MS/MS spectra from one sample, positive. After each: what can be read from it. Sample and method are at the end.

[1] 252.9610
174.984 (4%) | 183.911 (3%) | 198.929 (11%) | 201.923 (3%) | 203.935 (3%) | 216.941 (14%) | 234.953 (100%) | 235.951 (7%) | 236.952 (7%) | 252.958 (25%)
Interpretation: Likely inorganic or metal-containing ion. Confidence 0.80. Observed at 108 s.

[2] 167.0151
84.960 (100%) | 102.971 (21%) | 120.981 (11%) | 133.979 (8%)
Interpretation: Likely inorganic or metal-containing ion. Confidence 0.80. Observed at 121 s.

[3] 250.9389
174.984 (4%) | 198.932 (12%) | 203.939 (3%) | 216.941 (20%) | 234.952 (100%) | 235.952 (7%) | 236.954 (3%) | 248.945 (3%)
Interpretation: Likely inorganic or metal-containing ion. Confidence 0.80. Observed at 123 s.

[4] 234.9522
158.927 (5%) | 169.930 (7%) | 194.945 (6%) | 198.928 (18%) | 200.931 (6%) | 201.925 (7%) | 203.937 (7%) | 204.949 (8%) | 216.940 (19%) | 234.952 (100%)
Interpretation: Likely inorganic or metal-containing ion. Confidence 0.80. Observed at 125 s.

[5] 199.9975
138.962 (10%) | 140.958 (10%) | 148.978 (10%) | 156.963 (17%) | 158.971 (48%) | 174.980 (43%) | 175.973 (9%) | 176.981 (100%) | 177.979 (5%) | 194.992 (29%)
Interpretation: Likely inorganic or metal-containing ion. Confidence 0.80. Observed at 129 s.

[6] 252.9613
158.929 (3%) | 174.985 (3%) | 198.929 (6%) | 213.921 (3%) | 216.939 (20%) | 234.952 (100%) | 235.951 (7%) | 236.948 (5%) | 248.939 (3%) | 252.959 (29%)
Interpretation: Likely inorganic or metal-containing ion. Confidence 0.80. Observed at 139 s.

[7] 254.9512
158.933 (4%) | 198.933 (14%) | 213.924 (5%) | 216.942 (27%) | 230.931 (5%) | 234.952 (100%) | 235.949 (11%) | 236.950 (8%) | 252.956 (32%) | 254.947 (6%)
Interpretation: Likely inorganic or metal-containing ion. Confidence 0.80. Observed at 141 s.

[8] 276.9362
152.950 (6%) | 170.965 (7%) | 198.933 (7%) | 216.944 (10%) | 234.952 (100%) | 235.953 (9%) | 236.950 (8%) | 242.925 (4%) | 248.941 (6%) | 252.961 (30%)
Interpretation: Likely inorganic or metal-containing ion. Confidence 0.80. Observed at 141 s.

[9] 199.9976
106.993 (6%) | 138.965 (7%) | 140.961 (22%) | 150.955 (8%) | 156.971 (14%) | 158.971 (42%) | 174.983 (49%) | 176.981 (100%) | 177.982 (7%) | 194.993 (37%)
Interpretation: Likely inorganic or metal-containing ion. Confidence 0.80. Observed at 161 s.

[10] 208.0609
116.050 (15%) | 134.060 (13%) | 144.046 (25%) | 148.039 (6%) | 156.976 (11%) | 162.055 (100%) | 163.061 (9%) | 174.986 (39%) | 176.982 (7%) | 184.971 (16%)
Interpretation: Likely calcium adduct ion: CaC7H15NO2Na+. Confidence 0.70. Observed at 168 s.

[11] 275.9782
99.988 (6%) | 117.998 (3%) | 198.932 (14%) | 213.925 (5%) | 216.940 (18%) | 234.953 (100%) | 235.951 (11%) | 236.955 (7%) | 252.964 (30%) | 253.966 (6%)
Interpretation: Likely inorganic or metal-containing ion. Confidence 0.80. Observed at 170 s.

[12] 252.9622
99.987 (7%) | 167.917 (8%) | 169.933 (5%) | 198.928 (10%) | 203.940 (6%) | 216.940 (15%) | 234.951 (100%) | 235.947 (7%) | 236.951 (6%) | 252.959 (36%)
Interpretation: Likely inorganic or metal-containing ion. Confidence 0.80. Observed at 182 s.

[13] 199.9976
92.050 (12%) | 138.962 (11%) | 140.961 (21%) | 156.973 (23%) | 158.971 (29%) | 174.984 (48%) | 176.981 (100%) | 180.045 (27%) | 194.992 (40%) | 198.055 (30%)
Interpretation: Likely inorganic or metal-containing ion. Confidence 0.80. Observed at 193 s.

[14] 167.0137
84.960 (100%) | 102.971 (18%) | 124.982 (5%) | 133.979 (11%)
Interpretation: Likely inorganic or metal-containing ion. Confidence 0.80. Observed at 207 s.

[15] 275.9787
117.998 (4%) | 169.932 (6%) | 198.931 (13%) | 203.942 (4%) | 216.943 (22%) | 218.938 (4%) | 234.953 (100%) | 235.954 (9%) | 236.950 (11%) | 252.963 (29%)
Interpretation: Likely inorganic or metal-containing ion. Confidence 0.80. Observed at 212 s.

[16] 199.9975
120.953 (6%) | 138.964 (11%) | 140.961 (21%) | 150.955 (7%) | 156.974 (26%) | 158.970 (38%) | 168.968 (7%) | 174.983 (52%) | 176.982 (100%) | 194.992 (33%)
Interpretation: Likely inorganic or metal-containing ion. Confidence 0.80. Observed at 232 s.

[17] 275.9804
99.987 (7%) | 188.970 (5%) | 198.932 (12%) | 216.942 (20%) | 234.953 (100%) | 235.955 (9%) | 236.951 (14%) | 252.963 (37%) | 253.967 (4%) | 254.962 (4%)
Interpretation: Likely inorganic or metal-containing ion. Confidence 0.80. Observed at 246 s.

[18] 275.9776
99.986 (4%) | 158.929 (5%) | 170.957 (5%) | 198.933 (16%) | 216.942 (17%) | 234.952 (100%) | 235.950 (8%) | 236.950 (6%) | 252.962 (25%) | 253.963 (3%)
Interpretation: Likely inorganic or metal-containing ion. Confidence 0.80. Observed at 247 s.

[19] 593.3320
343.167 (67%) "C19H23N2O4+" | 344.173 (100%) "C19H24N2O4+•" | 345.177 (21%) | 346.180 (3%) | 467.241 (2%) | 468.249 (24%) "C26H34N3O5+" | 469.257 (16%) "C28H37O6+" | 470.261 (4%) | 591.318 (5%) | 593.332 (35%) "precursor"
Interpretation: Likely formula C33H44N4O6 ([M+H]+, ion C33H45N4O6+). Likely class: Tetrapyrroles and derivatives. Confidence 0.88. Observed at 263 s.
Chance of each structure for C33H44N4O6 [M+H]+: CCC1=C(C)C(=O)NC1CC1=NC(=Cc2[nH]c(CC3NC(=O)C(CC)C3C)c(C)c2CCC(=O)O)C(CCC(=O)O)=C1C (in silico) (12%) | CCC=C(C)C(Cc1[nH]c(C=C2N=C(CC3NC(=O)C(C)=C3CC)C(C)=C2CCC(=O)O)c(CCC(=O)O)c1C)NC=O (4%) | something else (84%)

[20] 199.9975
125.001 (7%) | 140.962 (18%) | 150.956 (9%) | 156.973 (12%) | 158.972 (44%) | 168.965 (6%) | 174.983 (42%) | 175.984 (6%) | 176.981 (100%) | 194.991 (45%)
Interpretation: Likely inorganic or metal-containing ion. Confidence 0.80. Observed at 263 s.

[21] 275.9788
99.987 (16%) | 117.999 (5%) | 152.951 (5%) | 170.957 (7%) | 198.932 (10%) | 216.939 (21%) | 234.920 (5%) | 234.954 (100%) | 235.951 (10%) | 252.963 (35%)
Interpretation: Likely inorganic or metal-containing ion. Confidence 0.80. Observed at 276 s.

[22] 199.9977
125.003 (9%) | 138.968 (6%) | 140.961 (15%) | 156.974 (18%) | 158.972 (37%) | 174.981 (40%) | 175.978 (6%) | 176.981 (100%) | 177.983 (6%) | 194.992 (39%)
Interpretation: Likely inorganic or metal-containing ion. Confidence 0.80. Observed at 299 s.

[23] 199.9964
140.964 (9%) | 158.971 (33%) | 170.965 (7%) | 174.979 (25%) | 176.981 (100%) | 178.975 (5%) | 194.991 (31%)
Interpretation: Likely inorganic or metal-containing ion. Confidence 0.80. Observed at 368 s.

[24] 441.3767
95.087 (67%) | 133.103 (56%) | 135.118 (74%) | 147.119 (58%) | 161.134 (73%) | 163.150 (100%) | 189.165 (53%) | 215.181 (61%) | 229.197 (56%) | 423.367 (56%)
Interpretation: Precursor loses H2O to 423.367. By mass alone: 95.087 C7H11+. Observed at 447 s.

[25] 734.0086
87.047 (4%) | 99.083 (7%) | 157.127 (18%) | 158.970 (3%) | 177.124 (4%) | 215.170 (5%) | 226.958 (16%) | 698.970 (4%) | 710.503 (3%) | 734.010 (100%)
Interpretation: Precursor loses H2O + NH3 to 698.970. Observed at 624 s.

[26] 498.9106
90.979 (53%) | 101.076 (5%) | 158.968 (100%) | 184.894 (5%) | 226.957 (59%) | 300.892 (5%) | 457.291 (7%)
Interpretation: Likely inorganic or metal-containing ion. Confidence 0.80. Observed at 647 s.

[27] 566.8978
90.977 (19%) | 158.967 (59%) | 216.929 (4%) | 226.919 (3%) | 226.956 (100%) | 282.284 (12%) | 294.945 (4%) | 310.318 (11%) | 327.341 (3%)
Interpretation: Likely inorganic or metal-containing ion. Confidence 0.80. Observed at 660 s.

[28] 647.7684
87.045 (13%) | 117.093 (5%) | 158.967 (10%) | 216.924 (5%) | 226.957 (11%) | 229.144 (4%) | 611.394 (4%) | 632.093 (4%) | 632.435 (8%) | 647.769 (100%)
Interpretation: Likely inorganic or metal-containing ion. Confidence 0.80. Observed at 674 s.

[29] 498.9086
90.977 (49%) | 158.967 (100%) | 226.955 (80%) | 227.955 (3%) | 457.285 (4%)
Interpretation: Likely inorganic or metal-containing ion. Confidence 0.80. Observed at 678 s.

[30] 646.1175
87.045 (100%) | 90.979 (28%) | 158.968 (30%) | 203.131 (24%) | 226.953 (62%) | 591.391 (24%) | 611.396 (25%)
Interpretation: Likely inorganic or metal-containing ion. Confidence 0.80. Observed at 678 s.

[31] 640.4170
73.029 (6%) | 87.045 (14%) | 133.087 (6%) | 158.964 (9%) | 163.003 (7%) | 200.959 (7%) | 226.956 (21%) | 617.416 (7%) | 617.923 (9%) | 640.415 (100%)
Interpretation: By mass alone: 133.087 C6H13O3+, 87.045 C4H7O2+, 73.029 C3H5O2+. Observed at 691 s.

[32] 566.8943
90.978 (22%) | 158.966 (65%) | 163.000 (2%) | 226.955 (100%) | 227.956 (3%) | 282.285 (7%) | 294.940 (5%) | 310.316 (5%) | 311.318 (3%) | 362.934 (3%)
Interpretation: Likely inorganic or metal-containing ion. Confidence 0.80. Observed at 692 s.

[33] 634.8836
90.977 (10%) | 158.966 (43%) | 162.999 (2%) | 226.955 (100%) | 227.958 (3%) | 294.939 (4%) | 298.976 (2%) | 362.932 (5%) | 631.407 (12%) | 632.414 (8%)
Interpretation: Likely inorganic or metal-containing ion. Confidence 0.80. Observed at 693 s.

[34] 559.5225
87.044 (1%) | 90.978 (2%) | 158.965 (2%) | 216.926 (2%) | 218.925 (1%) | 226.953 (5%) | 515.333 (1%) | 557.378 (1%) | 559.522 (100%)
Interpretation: Likely inorganic or metal-containing ion. Confidence 0.80. Observed at 696 s.

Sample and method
Species: Mus musculus
Mass spectrometer: maXis
Study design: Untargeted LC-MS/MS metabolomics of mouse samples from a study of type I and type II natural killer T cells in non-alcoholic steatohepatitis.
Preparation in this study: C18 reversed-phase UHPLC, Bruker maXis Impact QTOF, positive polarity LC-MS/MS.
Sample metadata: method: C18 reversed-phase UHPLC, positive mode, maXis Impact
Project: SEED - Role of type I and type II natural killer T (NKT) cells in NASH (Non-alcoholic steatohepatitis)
